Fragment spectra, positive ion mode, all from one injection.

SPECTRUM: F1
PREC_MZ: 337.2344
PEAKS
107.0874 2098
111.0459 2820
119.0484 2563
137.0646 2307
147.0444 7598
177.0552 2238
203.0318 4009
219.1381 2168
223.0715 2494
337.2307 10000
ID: Not annotated. Retention time: 8.1 min.

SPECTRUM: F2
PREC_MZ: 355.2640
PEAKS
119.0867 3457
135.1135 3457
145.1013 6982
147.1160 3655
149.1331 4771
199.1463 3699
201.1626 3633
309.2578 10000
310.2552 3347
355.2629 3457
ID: The ion is C24H35O2+. May be an in-source fragment. Much of the strong signal is not assigned to this ion. Retention time: 7.9 min.

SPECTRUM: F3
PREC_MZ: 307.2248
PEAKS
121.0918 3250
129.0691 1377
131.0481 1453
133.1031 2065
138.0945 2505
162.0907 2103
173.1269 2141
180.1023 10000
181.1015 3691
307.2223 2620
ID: The ion is C17H32NaO3+. This ion alone may not settle the call. Much of the strong signal is not assigned to this ion. Retention time: 8.1 min.

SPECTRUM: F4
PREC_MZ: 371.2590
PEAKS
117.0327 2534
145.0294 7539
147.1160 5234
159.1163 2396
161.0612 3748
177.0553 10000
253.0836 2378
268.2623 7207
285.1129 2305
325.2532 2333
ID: The ion is C24H35O3+. This scan alone may not settle the call. Retention time: 8.1 min.

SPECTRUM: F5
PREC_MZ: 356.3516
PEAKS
95.0857 350 C7H11+
105.0678 466
107.0871 276
119.0857 241 C9H11+
147.1160 248 C11H15+
184.2040 259
186.2208 1222 C12H28N+
215.1806 336
216.1943 1921 C12H26NO2+
356.3510 10000 C22H46NO2+ (precursor)
ID: Ion formula probably C22H46NO2+. (p = 0.66). Retention time: 7.9 min.

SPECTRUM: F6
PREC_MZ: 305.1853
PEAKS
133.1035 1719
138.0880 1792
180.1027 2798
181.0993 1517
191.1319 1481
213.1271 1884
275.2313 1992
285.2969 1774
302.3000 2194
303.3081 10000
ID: Unknown. Retention time: 8.0 min.

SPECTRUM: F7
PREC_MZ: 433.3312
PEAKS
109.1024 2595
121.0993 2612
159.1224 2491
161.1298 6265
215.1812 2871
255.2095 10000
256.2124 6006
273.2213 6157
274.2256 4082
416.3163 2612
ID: The ion is C27H45O4+. Much of the strong signal is not assigned to this ion. Retention time: 8.3 min.

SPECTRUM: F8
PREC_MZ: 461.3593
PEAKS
149.0963 3428 C10H13O+
165.0905 10000 C10H13O2+
166.0964 1638
177.1664 2405
189.1291 2026
253.1939 6943 C19H25+
254.2046 1727 C19H26+•
271.2047 8301 C19H27O+
289.2143 1506 C19H29O2+
409.3185 1436
ID: Ion formula probably C29H49O4+. This scan alone may not settle the call. (p = 0.72). Retention time: 8.3 min.
Possible structures for C29H48O4 [M+H]+ (probability): 13'-carboxy-alpha-tocopherol, Cc1c(C)c2c(c(C)c1O)CCC(C)(CCCC(C)CCCC(C)CCCC(C)C(=O)O)O2 (0.13); other (0.87)

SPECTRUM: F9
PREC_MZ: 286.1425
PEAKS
115.0551 2343 C9H7+
135.0429 4053 C8H7O2+
136.0484 842
143.0476 2413
144.0518 1072
159.0428 1143
171.0429 2683 C11H7O2+
201.0533 10000 C12H9O3+
202.0573 1425
286.1434 1521 C17H20NO3+ (precursor)
ID: The ion is C17H20NO3+. This scan alone may not settle the call. (p = 0.98). Retention time: 7.6 min.

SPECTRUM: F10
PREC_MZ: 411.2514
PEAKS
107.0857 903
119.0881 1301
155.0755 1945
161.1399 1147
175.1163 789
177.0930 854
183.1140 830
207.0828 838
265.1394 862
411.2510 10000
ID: The ion is C24H36NaO4+. This ion alone may not settle the call. Retention time: 8.1 min.

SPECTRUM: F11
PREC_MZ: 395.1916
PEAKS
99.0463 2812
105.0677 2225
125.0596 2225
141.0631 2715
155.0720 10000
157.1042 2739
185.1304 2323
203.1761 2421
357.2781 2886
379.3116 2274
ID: Unknown. Retention time: 8.5 min.

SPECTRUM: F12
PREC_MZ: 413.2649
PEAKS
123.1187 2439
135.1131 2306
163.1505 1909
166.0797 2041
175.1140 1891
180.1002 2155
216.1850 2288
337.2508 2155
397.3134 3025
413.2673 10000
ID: Ion formula probably C24H38NaO4+. This scan alone may not settle the call. Much of the strong signal is not assigned to this ion. Retention time: 7.5 min.

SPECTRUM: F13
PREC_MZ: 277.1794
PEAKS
107.0825 1626
109.0645 2285 C7H9O+
111.0425 1055
133.1041 1104
135.0808 1104 C9H11O+
137.0596 10000 C8H9O2+
138.0601 900
159.1197 1210
175.1079 1365
257.2219 939
ID: C17H25O3+; most likely C17H24O3 as [M+H]+. No structure assigned. (p = 0.76). Retention time: 7.3 min.

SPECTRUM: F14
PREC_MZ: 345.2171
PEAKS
146.0597 4570 C9H8NO+
147.0543 2345 C8H7N2O+
161.0700 3462 C9H9N2O+
184.0742 2542
201.1011 1841 C12H13N2O+
219.0740 2094
284.2002 5718 C19H26NO+
285.1963 10000 C18H25N2O+
286.1968 1879
345.2182 3052 C20H29N2O3+ (precursor)
ID: C20H29N2O3+; most likely C20H28N2O3 as [M+H]+. No structure assigned. This scan alone may not settle the call. (p = 0.70). Retention time: 7.3 min.

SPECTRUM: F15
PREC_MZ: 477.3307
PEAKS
136.1159 771
141.0655 10000 C6H9N2O2+
149.0933 1586
151.0737 1150
165.0892 1074
175.1415 954
180.1016 790 C10H14NO2+
191.1058 853 C12H15O2+
417.3074 1655
477.3312 5703 C27H45N2O5+ (precursor)
ID: Ion formula probably C27H45N2O5+. This scan alone may not settle the call. (p = 0.75). Retention time: 7.7 min.

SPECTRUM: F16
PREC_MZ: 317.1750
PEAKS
105.0704 1487 C8H9+
133.0645 3882 C9H9O+
134.0730 2854 C9H10O+•
151.0748 2361 C9H11O2+
161.0605 1847 C10H9O2+
162.0675 1965 C10H10O2+•
179.0694 10000 C10H11O3+
180.0740 1139
219.0995 1910
317.1746 4734 C19H25O4+ (precursor)
ID: C19H25O4+; most likely C19H24O4 as [M+H]+. No structure assigned. (p = 0.71). Retention time: 7.7 min.

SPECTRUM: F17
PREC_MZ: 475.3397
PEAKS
107.0868 766
133.1019 839 C10H13+
137.0922 688
149.0948 1188
165.0911 10000 C10H13O2+
166.0932 1267
171.1145 754
177.1610 875
279.1964 814 C17H27O3+
473.2932 923
ID: Ion formula probably C29H47O5+. This scan alone may not settle the call. (p = 0.76). Retention time: 8.1 min.

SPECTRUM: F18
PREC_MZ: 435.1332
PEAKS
153.0707 753 C12H9+
178.0774 1128 C14H10+•
180.0798 3674
190.0641 2401
191.0708 814
192.0685 887
206.0824 2170
207.0915 10000 C14H11N2+
208.0936 1411
235.0972 2961
ID: C22H20ClN6O2+; most likely C22H19ClN6O2 as [M+H]+. No structure assigned. (p = 0.80). Retention time: 7.4 min.

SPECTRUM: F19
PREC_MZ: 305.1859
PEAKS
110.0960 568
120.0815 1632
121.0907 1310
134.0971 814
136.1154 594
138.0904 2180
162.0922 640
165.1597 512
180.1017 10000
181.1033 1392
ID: Tentative formulas, best first: C17H25N2O3+, score 0.44. Small ions: 134.0971 C9H12N+, 120.0815 C8H10N+, 110.0960 C7H12N+. Often a marker: 120.0815 (phenylalanine immonium); isomers are possible. Retention time: 7.3 min.

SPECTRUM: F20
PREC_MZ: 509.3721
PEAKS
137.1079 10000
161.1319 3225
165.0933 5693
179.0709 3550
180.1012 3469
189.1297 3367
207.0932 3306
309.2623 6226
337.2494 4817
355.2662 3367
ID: Small ions: 161.1319 C12H17+, 137.1079 C8H13N2+. Retention time: 7.8 min.

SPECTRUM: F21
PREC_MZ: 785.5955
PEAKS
155.0718 606
161.1338 547
195.1411 478
321.2568 557 C24H33+
339.2690 1863 C24H35O+
340.2719 670
357.2799 10000 C24H37O2+
358.2820 3127
359.2865 476
375.2904 1247 C24H39O3+
ID: The ion is C48H81O8+. This scan alone may not settle the call. (p = 0.97). Retention time: 7.8 min.

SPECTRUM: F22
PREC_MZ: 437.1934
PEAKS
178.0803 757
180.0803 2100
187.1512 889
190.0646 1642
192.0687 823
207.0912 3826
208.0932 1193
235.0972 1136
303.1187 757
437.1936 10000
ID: Ion formula probably C24H30NaO6+. This ion alone may not settle the call. Retention time: 8.1 min.

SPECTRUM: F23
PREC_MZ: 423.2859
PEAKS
180.0834 2090
190.0672 1068
192.0774 2910 C11H12O3+•
206.0825 1921 C11H12NO3+
207.0916 10000 C14H11N2+
208.0945 2639
359.2689 1627 C22H35N2O2+
377.2808 6587 C22H37N2O3+
378.2841 2144
423.2861 6045 C23H39N2O5+ (precursor)
ID: Ion formula probably C23H39N2O5+. (p = 0.79). Retention time: 7.3 min.

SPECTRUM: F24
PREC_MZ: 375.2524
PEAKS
133.1007 2532 C10H13+
135.1174 4253 C10H15+
147.1176 5542 C11H15+
149.1317 2832 C11H17+
159.1146 2781
161.1312 4597
175.1476 4451 C13H19+
215.1769 3120
229.1951 2262 C17H25+
357.2796 10000
ID: Ion formula probably C23H35O4+. (p = 0.78). Retention time: 8.4 min.

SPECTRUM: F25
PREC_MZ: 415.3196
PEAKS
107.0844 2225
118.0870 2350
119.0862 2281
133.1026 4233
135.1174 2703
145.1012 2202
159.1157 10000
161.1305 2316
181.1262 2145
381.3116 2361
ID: The ion is C27H43O3+. Retention time: 7.3 min.

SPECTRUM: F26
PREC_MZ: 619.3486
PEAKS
148.0735 1494 C7H11NNaO+
180.1029 1036 C10H14NO2+
202.0840 6304 C10H13NNaO2+
203.0870 786
315.1682 10000
316.1697 1859
317.1726 403
327.1683 2898
328.1695 707
619.3498 1543 C33H48N4NaO6+ (precursor)
ID: [M+Na]+ of C33H48N4O6, probably Stercobilinogen, CCC1C(=O)NC(Cc2[nH]c(Cc3[nH]c(CC4NC(=O)C(C)C4CC)c(C)c3CCC(=O)O)c(CCC(=O)O)c2C)C1C. (p = 0.76). Retention time: 7.5 min.
Possible structures for C33H48N4O6 [M+Na]+ (probability): Stercobilinogen, CCC1C(=O)NC(Cc2[nH]c(Cc3[nH]c(CC4NC(=O)C(C)C4CC)c(C)c3CCC(=O)O)c(CCC(=O)O)c2C)C1C (0.76); other (0.24)

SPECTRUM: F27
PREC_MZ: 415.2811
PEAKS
119.0832 3071
121.1003 2717 C9H13+
133.1007 2817 C10H13+
135.1184 4485
147.1169 3801 C11H15+
161.1306 5259
175.1469 3408
357.2788 10000
358.2801 4658
415.2801 2524 C24H40NaO4+ (precursor)
ID: Likely ChenoDeoxyCholic acid, CC(CCC(=O)O)C1CCC2C3C(O)CC4CC(O)CCC4(C)C3CCC12C or a close isomer (C24H40O4, [M+Na]+). Likely class: Steroids and steroid derivatives. (p = 0.88). Retention time: 7.8 min.
Possible structures for C24H40O4 [M+Na]+ (probability): Deoxycholic acid, CC(CCC(=O)O)C1CCC2C3CCC4CC(O)CCC4(C)C3CC(O)C12C (0.30); ChenoDeoxyCholic acid, CC(CCC(=O)O)C1CCC2C3C(O)CC4CC(O)CCC4(C)C3CCC12C (0.08); CC(CCC(=O)O)C1CCC2C3CCC4CC(O)CCC4(C)C3C(O)CC12C (0.05); CC(CCC(=O)O)C1CC(O)C2C3CCC4CC(O)CCC4(C)C3CCC12C (0.03); other (0.54)

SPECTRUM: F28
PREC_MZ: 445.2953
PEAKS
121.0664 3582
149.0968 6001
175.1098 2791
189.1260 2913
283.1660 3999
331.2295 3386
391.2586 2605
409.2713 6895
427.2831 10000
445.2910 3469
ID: Ion formula probably C27H41O5+. This scan alone may not settle the call. Retention time: 8.0 min.

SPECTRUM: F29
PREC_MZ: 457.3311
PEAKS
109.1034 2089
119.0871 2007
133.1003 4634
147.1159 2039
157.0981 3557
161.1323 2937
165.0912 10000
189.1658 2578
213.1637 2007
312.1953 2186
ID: Ion formula probably C29H45O4+. Much of the strong signal is not assigned to this ion. Retention time: 8.1 min.

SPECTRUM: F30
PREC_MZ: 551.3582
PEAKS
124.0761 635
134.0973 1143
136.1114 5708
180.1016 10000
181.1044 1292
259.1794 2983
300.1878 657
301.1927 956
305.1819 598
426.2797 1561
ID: Small ions: 134.0973 C9H12N+. Retention time: 8.3 min.

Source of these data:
Source: Homo sapiens
Instrument: maXis
Study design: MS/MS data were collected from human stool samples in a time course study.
Method: maXis instrument, MS/MS
Material: stool
Project: Human Stool Study from Human Stool
